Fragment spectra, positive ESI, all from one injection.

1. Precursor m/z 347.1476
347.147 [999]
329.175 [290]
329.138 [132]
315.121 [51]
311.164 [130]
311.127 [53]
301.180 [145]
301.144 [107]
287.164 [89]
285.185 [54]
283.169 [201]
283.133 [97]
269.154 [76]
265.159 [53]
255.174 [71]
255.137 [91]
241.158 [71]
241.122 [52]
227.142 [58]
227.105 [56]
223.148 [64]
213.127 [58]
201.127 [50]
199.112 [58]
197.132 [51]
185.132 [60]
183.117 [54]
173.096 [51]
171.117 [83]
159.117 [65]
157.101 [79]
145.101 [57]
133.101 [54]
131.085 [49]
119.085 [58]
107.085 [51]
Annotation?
Losses from the precursor: H2O to 329.138, 2 H2O to 311.127, CH2O2 to 301.144, C6H8O6 to 171.117. Low-mass fragments fit 171.117 C13H15+, 159.117 C12H15+, 157.101 C12H13+, 145.101 C11H13+, 133.101 C10H13+, 131.085 C10H11+, 119.085 C9H11+, 107.085 C8H11+. No confident formula. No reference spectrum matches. Observed at 7.0 min.

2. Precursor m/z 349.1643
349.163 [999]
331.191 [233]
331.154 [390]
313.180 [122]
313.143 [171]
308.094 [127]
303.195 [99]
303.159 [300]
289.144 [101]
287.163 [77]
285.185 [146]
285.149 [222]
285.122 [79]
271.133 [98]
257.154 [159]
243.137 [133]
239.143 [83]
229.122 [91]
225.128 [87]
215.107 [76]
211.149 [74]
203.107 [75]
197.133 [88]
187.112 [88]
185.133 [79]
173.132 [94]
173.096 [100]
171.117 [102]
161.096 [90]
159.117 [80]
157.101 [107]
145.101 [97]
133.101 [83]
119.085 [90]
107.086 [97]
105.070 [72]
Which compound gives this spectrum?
C19H25O6+; most likely C19H24O6 as [M+H]+. No structure assigned. Confidence 0.86. Observed at 7.1 min.
Assigned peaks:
- 349.163 = precursor
- 331.154 = C19H23O5+ (loss of H2O)
- 313.143 = C19H21O4+ (loss of 2 H2O)
- 303.159 = C18H23O4+ (loss of CH2O2)
- 289.144 = C17H21O4+ (loss of C2H4O2)
- 287.163 = C18H23O3+ (loss of CH2O3)
- 285.149 = C18H21O3+ (loss of CH2O2 + H2O)
- 271.133 = C17H19O3+ (loss of C2H6O3)
- 257.154 = C17H21O2+ (loss of C2H4O4)
- 243.137 = C16H19O2+ (loss of C3H6O4)
- 239.143 = C17H19O+ (loss of C2H6O5)
- 229.122 = C15H17O2+ (loss of C4H8O4)
- 225.128 = C16H17O+ (loss of C3H8O5)
- 215.107 = C14H15O2+ (loss of C5H10O4)
- 211.149 = C16H19+ (loss of C3H6O6)
- 203.107 = C13H15O2+ (loss of C6H10O4)
- 197.133 = C15H17+ (loss of C4H8O6)
- 187.112 = C13H15O+ (loss of C6H10O5)
- 185.133 = C14H17+ (loss of C5H8O6)
- 173.132 = C13H17+ (loss of C6H8O6)
- 173.096 = C12H13O+ (loss of C7H12O5)
- 171.117 = C13H15+ (loss of C6H10O6)
- 161.096 = C11H13O+ (loss of C8H12O5)
- 159.117 = C12H15+ (loss of C7H10O6)
- 157.101 = C12H13+ (loss of C7H12O6)
- 145.101 = C11H13+
- 133.101 = C10H13+
- 119.085 = C9H11+
- 107.086 = C8H11+
- 105.070 = C8H9+

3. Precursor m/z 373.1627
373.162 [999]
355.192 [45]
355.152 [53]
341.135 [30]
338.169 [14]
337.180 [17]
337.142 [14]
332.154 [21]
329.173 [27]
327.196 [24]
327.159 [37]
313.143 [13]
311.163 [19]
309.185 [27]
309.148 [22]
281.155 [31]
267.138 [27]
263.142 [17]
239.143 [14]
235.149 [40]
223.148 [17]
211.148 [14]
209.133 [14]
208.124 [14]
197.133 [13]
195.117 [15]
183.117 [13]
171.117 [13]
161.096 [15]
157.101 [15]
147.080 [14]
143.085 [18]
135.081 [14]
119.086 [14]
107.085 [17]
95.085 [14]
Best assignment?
Losses from the precursor: H2O to 355.152, 2 H2O to 337.142, CO2 to 329.173, CH2O2 + H2O to 309.148. Low-mass fragments fit 171.117 C13H15+, 157.101 C12H13+, 143.085 C11H11+, 135.081 C9H11O+, 119.086 C9H11+, 107.085 C8H11+, 95.085 C7H11+. No confident formula. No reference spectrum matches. Observed at 7.1 min.

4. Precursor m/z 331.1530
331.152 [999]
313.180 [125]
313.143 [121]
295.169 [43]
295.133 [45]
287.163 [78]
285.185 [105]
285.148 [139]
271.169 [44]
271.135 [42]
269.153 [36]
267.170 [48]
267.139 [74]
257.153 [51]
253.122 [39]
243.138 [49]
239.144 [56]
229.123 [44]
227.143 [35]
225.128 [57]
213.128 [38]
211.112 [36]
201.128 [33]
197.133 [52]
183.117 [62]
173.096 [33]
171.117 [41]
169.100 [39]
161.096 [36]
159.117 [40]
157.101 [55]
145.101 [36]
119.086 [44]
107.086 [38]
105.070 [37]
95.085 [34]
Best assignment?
Losses from the precursor: H2O to 313.143, CO2 to 287.163, CH2O2 to 285.148, C2H2O3 to 257.153. Low-mass fragments fit 171.117 C13H15+, 159.117 C12H15+, 157.101 C12H13+, 145.101 C11H13+, 119.086 C9H11+, 107.086 C8H11+, 105.070 C8H9+, 95.085 C7H11+. No confident formula. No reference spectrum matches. Observed at 7.1 min.

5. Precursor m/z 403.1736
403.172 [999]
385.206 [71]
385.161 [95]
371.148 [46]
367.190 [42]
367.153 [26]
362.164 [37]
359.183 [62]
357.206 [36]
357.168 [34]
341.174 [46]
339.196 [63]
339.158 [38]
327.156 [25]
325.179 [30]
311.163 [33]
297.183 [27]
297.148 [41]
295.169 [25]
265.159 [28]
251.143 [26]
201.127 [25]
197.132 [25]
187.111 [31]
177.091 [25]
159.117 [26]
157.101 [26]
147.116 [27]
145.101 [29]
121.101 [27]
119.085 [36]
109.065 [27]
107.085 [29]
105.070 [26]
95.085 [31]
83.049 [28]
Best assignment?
Ion formula probably C20H28NaO7+. A better scan would help confirm this. Confidence 0.78. Observed at 7.1 min.
Assigned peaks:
- 403.172 = precursor
- 371.148 = C19H24NaO6+ (loss of CH4O)
- 359.183 = C19H28NaO5+ (loss of CO2)
- 357.168 = C19H26NaO5+ (loss of CH2O2)
- 339.158 = C19H24NaO4+ (loss of CH2O2 + H2O)
- 327.156 = C18H24NaO4+ (loss of C2H4O3)
- 311.163 = C20H23O3+ (loss of H5NaO4)
- 297.183 = C18H26NaO2+ (loss of C2H2O5)
- 297.148 = C19H21O3+ (loss of CH7NaO4)
- 265.159 = C19H21O+ (loss of CH7NaO6)
- 251.143 = C18H19O+ (loss of C2H9NaO6)
- 201.127 = C14H17O+
- 197.132 = C15H17+
- 187.111 = C13H15O+
- 177.091 = C11H13O2+
- 159.117 = C12H15+
- 157.101 = C12H13+
- 147.116 = C11H15+
- 145.101 = C11H13+
- 121.101 = C9H13+
- 119.085 = C9H11+
- 109.065 = C7H9O+
- 107.085 = C8H11+
- 105.070 = C8H9+
- 95.085 = C7H11+
- 83.049 = C5H7O+

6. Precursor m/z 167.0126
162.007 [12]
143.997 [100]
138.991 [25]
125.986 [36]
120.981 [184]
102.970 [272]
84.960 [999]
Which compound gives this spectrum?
Reads as inorganic or metal-containing ion. Confidence 0.80. Observed at 7.1 min.

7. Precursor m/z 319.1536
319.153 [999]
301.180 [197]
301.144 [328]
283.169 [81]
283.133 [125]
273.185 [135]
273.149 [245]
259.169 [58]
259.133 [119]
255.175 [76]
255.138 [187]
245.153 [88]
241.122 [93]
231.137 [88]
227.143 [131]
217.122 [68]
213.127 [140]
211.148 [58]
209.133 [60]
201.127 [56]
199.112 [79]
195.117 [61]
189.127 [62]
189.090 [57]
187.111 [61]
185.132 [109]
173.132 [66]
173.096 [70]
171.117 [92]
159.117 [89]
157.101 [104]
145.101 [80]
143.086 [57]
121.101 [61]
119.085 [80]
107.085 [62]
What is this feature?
C18H23O5+; most likely C18H22O5 as [M+H]+. No structure assigned. Confidence 0.86. Observed at 7.1 min.
Assigned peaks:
- 319.153 = precursor
- 301.144 = C18H21O4+ (loss of H2O)
- 283.133 = C18H19O3+ (loss of 2 H2O)
- 273.149 = C17H21O3+ (loss of CH2O2)
- 259.133 = C16H19O3+ (loss of C2H4O2)
- 255.138 = C17H19O2+ (loss of CH2O2 + H2O)
- 245.153 = C16H21O2+ (loss of C2H2O3)
- 241.122 = C16H17O2+ (loss of C2H6O3)
- 231.137 = C15H19O2+ (loss of C3H4O3)
- 227.143 = C16H19O+ (loss of C2H4O4)
- 217.122 = C14H17O2+ (loss of C4H6O3)
- 213.127 = C15H17O+ (loss of C3H6O4)
- 211.148 = C16H19+ (loss of C2H4O5)
- 209.133 = C16H17+ (loss of C2H6O5)
- 201.127 = C14H17O+ (loss of C4H6O4)
- 199.112 = C14H15O+ (loss of C4H8O4)
- 195.117 = C15H15+ (loss of C3H8O5)
- 189.127 = C13H17O+ (loss of C5H6O4)
- 189.090 = C12H13O2+ (loss of C6H10O3)
- 187.111 = C13H15O+ (loss of C5H8O4)
- 185.132 = C14H17+ (loss of C4H6O5)
- 173.132 = C13H17+ (loss of C5H6O5)
- 173.096 = C12H13O+ (loss of C6H10O4)
- 171.117 = C13H15+ (loss of C5H8O5)
- 159.117 = C12H15+ (loss of C6H8O5)
- 157.101 = C12H13+ (loss of C6H10O5)
- 145.101 = C11H13+ (loss of C7H10O5)
- 143.086 = C11H11+ (loss of C7H12O5)
- 121.101 = C9H13+ (loss of C9H10O5)
- 119.085 = C9H11+
- 107.085 = C8H11+

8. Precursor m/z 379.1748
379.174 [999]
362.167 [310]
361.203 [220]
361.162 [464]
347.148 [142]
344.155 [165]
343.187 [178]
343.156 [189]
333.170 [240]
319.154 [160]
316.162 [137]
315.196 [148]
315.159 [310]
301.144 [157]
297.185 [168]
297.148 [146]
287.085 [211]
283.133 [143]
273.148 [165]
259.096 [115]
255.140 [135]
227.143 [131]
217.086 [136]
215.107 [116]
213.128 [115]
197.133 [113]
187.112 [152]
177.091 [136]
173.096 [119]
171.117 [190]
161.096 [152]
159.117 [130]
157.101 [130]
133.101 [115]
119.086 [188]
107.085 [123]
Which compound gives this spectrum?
C20H27O7+; most likely C20H26O7 as [M+H]+. No structure assigned. Confidence 0.92. Observed at 7.2 min.
Assigned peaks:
- 379.174 = precursor
- 347.148 = C19H23O6+ (loss of CH4O)
- 333.170 = C19H25O5+ (loss of CH2O2)
- 319.154 = C18H23O5+ (loss of C2H4O2)
- 315.159 = C19H23O4+ (loss of CH2O2 + H2O)
- 301.144 = C18H21O4+ (loss of C2H6O3)
- 297.148 = C19H21O3+ (loss of CH6O4)
- 283.133 = C18H19O3+ (loss of C2H8O4)
- 273.148 = C17H21O3+ (loss of C3H6O4)
- 259.096 = C15H15O4+ (loss of C5H12O3)
- 227.143 = C16H19O+ (loss of C4H8O6)
- 217.086 = C13H13O3+ (loss of C7H14O4)
- 215.107 = C14H15O2+ (loss of C6H12O5)
- 213.128 = C15H17O+ (loss of C5H10O6)
- 197.133 = C15H17+ (loss of C5H10O7)
- 187.112 = C13H15O+ (loss of C7H12O6)
- 177.091 = C11H13O2+
- 173.096 = C12H13O+
- 171.117 = C13H15+
- 161.096 = C11H13O+
- 159.117 = C12H15+
- 157.101 = C12H13+
- 133.101 = C10H13+
- 119.086 = C9H11+
- 107.085 = C8H11+

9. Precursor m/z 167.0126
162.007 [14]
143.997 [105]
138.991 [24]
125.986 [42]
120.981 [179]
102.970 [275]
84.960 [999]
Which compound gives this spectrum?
Reads as inorganic or metal-containing ion. Confidence 0.80. Observed at 7.2 min.

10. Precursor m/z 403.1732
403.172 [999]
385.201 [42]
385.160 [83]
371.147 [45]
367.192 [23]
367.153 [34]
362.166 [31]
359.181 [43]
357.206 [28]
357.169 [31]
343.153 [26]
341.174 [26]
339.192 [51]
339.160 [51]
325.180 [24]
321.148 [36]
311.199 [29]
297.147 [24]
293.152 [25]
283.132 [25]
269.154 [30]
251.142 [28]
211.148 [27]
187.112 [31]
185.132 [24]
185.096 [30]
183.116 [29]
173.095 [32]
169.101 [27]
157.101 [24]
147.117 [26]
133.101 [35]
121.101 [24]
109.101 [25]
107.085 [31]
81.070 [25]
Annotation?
Ion formula probably C20H28NaO7+. Confidence 0.62. Observed at 7.2 min.
Assigned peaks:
- 403.172 = precursor
- 371.147 = C19H24NaO6+ (loss of CH4O)
- 343.153 = C20H23O5+ (loss of H5NaO2)
- 297.147 = C19H21O3+ (loss of CH7NaO4)
- 293.152 = C18H22NaO2+ (loss of C2H6O5)
- 269.154 = C18H21O2+ (loss of C2H7NaO5)
- 251.142 = C18H19O+ (loss of C2H9NaO6)
- 211.148 = C16H19+ (loss of C4H9NaO7)
- 187.112 = C13H15O+
- 185.132 = C14H17+
- 185.096 = C13H13O+
- 183.116 = C14H15+
- 169.101 = C13H13+
- 157.101 = C12H13+
- 147.117 = C11H15+
- 133.101 = C10H13+
- 121.101 = C9H13+
- 109.101 = C8H13+
- 107.085 = C8H11+
- 81.070 = C6H9+

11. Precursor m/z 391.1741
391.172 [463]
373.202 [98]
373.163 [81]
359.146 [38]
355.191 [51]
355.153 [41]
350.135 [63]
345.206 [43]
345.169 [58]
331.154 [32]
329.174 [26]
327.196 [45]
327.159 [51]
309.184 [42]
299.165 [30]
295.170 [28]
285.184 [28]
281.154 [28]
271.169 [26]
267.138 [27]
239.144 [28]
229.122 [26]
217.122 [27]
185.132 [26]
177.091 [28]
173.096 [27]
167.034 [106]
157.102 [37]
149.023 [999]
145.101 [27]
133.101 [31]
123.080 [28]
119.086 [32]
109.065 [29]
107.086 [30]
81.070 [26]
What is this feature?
C21H27O7+; most likely C21H26O7 as [M+H]+. No structure assigned. Confidence 0.80. Observed at 7.3 min.
Assigned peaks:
- 391.172 = precursor
- 373.163 = C21H25O6+ (loss of H2O)
- 345.169 = C20H25O5+ (loss of CH2O2)
- 327.159 = C20H23O4+ (loss of CH2O2 + H2O)
- 167.034 = C8H7O4+
- 149.023 = C8H5O3+

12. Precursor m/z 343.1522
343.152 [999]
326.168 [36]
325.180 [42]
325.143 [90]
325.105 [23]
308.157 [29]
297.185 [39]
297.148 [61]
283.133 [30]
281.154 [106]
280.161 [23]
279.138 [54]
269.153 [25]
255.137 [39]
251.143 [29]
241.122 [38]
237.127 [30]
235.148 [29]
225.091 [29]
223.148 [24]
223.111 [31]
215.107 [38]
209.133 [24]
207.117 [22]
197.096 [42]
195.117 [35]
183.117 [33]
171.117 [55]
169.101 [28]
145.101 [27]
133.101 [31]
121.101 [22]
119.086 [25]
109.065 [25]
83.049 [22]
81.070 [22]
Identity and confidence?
Ion formula probably C18H24NaO5+. Another ion of the same compound would help confirm this. Confidence 0.68. Observed at 7.3 min.
Assigned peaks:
- 343.152 = precursor
- 283.133 = C18H19O3+ (loss of H5NaO2)
- 269.153 = C18H21O2+ (loss of H3NaO3)
- 255.137 = C17H19O2+ (loss of CH5NaO3)
- 251.143 = C18H19O+ (loss of H5NaO4)
- 241.122 = C16H17O2+ (loss of C2H7NaO3)
- 237.127 = C17H17O+ (loss of CH7NaO4)
- 225.091 = C15H13O2+ (loss of C3H11NaO3)
- 223.148 = C17H19+ (loss of CH5NaO5)
- 223.111 = C16H15O+ (loss of C2H9NaO4)
- 215.107 = C14H15O2+ (loss of C4H9NaO3)
- 209.133 = C16H17+ (loss of C2H7NaO5)
- 207.117 = C16H15+ (loss of C2H9NaO5)
- 197.096 = C14H13O+ (loss of C4H11NaO4)
- 195.117 = C15H15+ (loss of C3H9NaO5)
- 183.117 = C14H15+ (loss of C4H9NaO5)
- 171.117 = C13H15+ (loss of C5H9NaO5)
- 169.101 = C13H13+ (loss of C5H11NaO5)
- 145.101 = C11H13+ (loss of C7H11NaO5)
- 133.101 = C10H13+
- 121.101 = C9H13+
- 119.086 = C9H11+
- 109.065 = C7H9O+
- 83.049 = C5H7O+
- 81.070 = C6H9+

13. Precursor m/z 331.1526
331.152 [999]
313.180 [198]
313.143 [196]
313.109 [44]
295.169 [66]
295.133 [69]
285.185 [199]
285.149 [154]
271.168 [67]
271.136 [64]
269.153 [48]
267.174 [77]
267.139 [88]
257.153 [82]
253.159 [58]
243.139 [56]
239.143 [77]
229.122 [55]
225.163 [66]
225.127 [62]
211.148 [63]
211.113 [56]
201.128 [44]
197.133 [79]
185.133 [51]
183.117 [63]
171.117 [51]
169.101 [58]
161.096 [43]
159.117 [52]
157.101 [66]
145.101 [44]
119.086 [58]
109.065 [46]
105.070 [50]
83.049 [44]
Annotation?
Composition C19H23O5+; not identified further. Confidence 1.00. Observed at 7.3 min.
Assigned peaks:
- 331.152 = precursor
- 313.143 = C19H21O4+ (loss of H2O)
- 295.133 = C19H19O3+ (loss of 2 H2O)
- 285.149 = C18H21O3+ (loss of CH2O2)
- 269.153 = C18H21O2+ (loss of CH2O3)
- 257.153 = C17H21O2+ (loss of C2H2O3)
- 253.159 = C18H21O+ (loss of CH2O4)
- 243.139 = C16H19O2+ (loss of C3H4O3)
- 239.143 = C17H19O+ (loss of C2H4O4)
- 229.122 = C15H17O2+ (loss of C4H6O3)
- 225.163 = C17H21+ (loss of C2H2O5)
- 225.127 = C16H17O+ (loss of C3H6O4)
- 211.148 = C16H19+ (loss of C3H4O5)
- 201.128 = C14H17O+ (loss of C5H6O4)
- 197.133 = C15H17+ (loss of C4H6O5)
- 185.133 = C14H17+ (loss of C5H6O5)
- 183.117 = C14H15+ (loss of C5H8O5)
- 171.117 = C13H15+ (loss of C6H8O5)
- 169.101 = C13H13+ (loss of C6H10O5)
- 161.096 = C11H13O+ (loss of C8H10O4)
- 159.117 = C12H15+ (loss of C7H8O5)
- 157.101 = C12H13+ (loss of C7H10O5)
- 145.101 = C11H13+ (loss of C8H10O5)
- 119.086 = C9H11+
- 109.065 = C7H9O+
- 105.070 = C8H9+
- 83.049 = C5H7O+

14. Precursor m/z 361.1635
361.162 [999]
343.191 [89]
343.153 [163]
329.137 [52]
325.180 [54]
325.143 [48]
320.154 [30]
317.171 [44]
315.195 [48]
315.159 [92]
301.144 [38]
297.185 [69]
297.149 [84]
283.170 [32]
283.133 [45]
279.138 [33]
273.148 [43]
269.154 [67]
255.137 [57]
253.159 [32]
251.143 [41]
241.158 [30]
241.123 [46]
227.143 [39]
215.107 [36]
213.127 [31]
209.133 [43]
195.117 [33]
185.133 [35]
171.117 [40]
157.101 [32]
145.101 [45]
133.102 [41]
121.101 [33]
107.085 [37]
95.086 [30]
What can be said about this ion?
Losses from the precursor: H2O to 343.153, CH4O to 329.137, 2 H2O to 325.143, CH2O2 to 315.159. Low-mass fragments fit 171.117 C13H15+, 157.101 C12H13+, 145.101 C11H13+, 133.102 C10H13+, 121.101 C9H13+, 107.085 C8H11+, 95.086 C7H11+. No confident formula. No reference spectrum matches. Observed at 7.3 min.

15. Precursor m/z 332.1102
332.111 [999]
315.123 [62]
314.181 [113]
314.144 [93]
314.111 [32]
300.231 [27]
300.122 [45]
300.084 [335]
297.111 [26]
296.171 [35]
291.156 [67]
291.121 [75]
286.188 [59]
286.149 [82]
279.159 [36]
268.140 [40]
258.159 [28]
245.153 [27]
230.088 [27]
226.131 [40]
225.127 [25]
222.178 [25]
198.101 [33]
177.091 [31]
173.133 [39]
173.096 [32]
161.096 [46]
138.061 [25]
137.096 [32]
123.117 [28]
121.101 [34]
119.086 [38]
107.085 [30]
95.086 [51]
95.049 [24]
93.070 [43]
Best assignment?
Ion formula probably C15H19NNaO6+. Observed at 7.3 min.

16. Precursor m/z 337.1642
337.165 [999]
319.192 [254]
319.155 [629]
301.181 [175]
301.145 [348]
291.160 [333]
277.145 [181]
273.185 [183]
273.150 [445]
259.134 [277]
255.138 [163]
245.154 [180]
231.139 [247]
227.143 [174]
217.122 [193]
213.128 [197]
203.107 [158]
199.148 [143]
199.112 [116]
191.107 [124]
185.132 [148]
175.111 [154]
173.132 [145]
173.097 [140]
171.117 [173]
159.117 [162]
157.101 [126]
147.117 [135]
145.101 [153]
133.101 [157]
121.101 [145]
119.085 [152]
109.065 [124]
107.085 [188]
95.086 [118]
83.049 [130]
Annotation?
C18H25O6+; most likely C18H24O6 as [M+H]+. No structure assigned. Confidence 0.98. Observed at 7.3 min.
Assigned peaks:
- 337.165 = precursor
- 255.138 = C17H19O2+ (loss of CH6O4)
- 245.154 = C16H21O2+ (loss of C2H4O4)
- 231.139 = C15H19O2+ (loss of C3H6O4)
- 227.143 = C16H19O+ (loss of C2H6O5)
- 217.122 = C14H17O2+ (loss of C4H8O4)
- 213.128 = C15H17O+ (loss of C3H8O5)
- 203.107 = C13H15O2+ (loss of C5H10O4)
- 199.148 = C15H19+ (loss of C3H6O6)
- 199.112 = C14H15O+ (loss of C4H10O5)
- 191.107 = C12H15O2+ (loss of C6H10O4)
- 185.132 = C14H17+ (loss of C4H8O6)
- 175.111 = C12H15O+ (loss of C6H10O5)
- 173.132 = C13H17+ (loss of C5H8O6)
- 173.097 = C12H13O+ (loss of C6H12O5)
- 171.117 = C13H15+ (loss of C5H10O6)
- 159.117 = C12H15+ (loss of C6H10O6)
- 157.101 = C12H13+ (loss of C6H12O6)
- 147.117 = C11H15+ (loss of C7H10O6)
- 145.101 = C11H13+ (loss of C7H12O6)
- 133.101 = C10H13+
- 121.101 = C9H13+
- 119.085 = C9H11+
- 109.065 = C7H9O+
- 107.085 = C8H11+
- 95.086 = C7H11+
- 83.049 = C5H7O+

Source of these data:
Source given for the study: environmental samples
Mass spectrometer: Q Exactive
Method: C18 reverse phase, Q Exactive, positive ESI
Extract: solid phase extraction (PPL), methanol
Setting: oxycline
Material: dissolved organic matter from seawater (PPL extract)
Study: Lab ETNP 2017 and 2018
Keywords: DOM, marine metabolomes
